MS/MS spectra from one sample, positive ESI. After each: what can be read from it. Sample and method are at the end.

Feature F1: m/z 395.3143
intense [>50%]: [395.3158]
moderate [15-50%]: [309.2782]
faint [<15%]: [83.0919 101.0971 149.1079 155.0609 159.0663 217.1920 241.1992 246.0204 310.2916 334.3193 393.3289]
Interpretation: Ion formula probably C24H43O4+. A better scan would help confirm this. Observed at 8.2 min.

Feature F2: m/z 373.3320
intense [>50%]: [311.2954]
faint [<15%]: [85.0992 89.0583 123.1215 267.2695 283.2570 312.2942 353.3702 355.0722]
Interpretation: Ion formula probably C22H45O4+. A better scan would help confirm this. Estimated probability 0.82. Observed at 8.3 min.
Ranked candidates for C22H44O4 [M+H]+: 31% 2-(2-hydroxyethoxy)ethyl octadecanoate, CCCCCCCCCCCCCCCCCC(=O)OCCOCCO; 11% 2-(2-hydroxyethoxy)ethyl 16-methylheptadecanoate, CC(C)CCCCCCCCCCCCCCC(=O)OCCOCCO; 3% 2-(2-hydroxyethoxy)ethyl 2-octyldecanoate, CCCCCCCCC(CCCCCCCC)C(=O)OCCOCCO; 55% not listed
Annotated peaks: m/z 311.2954 C20H39O2+

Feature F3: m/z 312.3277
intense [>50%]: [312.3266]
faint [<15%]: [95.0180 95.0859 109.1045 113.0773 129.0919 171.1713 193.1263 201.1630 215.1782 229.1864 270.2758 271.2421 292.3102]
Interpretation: Ion formula probably C20H42NO+. A better scan would help confirm this. Observed at 8.3 min.

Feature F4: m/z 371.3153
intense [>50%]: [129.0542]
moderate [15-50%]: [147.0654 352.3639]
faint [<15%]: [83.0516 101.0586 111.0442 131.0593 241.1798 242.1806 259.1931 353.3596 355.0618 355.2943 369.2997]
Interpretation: Composition C22H43O4+; not identified further. A better scan would help confirm this. Estimated probability 0.96. Observed at 8.4 min.
Annotated peaks: m/z 241.1798 C14H25O3+; m/z 147.0654 C6H11O4+; m/z 129.0542 C6H9O3+; m/z 111.0442 C6H7O2+; m/z 101.0586 C5H9O2+

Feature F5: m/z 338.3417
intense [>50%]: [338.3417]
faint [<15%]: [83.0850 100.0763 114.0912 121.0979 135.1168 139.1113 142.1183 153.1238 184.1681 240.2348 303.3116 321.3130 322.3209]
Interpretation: Likely the lipid FA 22:1 amide (C22H43NO, [M+H]+). Estimated probability 0.75. Observed at 8.4 min.
Annotated peaks: m/z 338.3417 C22H44NO+ (precursor); m/z 321.3130 C22H41O+; m/z 184.1681 C11H22NO+; m/z 139.1113 C9H15O+; m/z 135.1168 C10H15+; m/z 114.0912 C6H12NO+; m/z 100.0763 C5H10NO+; m/z 83.0850 C6H11+

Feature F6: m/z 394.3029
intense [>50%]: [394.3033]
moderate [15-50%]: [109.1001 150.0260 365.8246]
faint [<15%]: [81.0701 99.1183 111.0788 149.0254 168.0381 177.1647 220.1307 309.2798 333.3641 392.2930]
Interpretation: Ion formula probably C24H41O4+. The selected precursor is its M+1 isotope peak. Observed at 8.4 min.

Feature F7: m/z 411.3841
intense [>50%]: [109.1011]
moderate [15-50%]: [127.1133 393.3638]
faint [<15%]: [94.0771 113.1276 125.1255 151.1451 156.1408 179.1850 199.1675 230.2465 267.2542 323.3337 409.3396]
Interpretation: Ion formula probably C26H51O3+. Likely class: Fatty Acyls. Estimated probability 0.81. Observed at 8.4 min.
Ranked candidates for C26H50O3 [M+H]+: 14% 4-(oxolan-2-yl)butan-2-yl octadecanoate, CCCCCCCCCCCCCCCCCC(=O)OC(C)CCC1CCCO1; 6% 6-(oxiran-2-yl)hexyl octadecanoate, CCCCCCCCCCCCCCCCCC(=O)OCCCCCCC1CO1; 80% not listed
Annotated peaks: m/z 109.1011 C8H13+

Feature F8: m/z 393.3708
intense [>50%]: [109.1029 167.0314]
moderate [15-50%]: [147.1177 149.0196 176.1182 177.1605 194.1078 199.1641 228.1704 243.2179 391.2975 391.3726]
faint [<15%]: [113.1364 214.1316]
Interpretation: Ion formula probably C26H49O2+. A better scan would help confirm this. Observed at 8.4 min.

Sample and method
Species: Homo sapiens
Acquired on: maXis impact HD
Method: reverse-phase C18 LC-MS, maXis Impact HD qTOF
Material: stool (fecal swab)
Extract: 90% ethanol-water
Study: American Gut Phase 1 - Metabolomics
MassIVE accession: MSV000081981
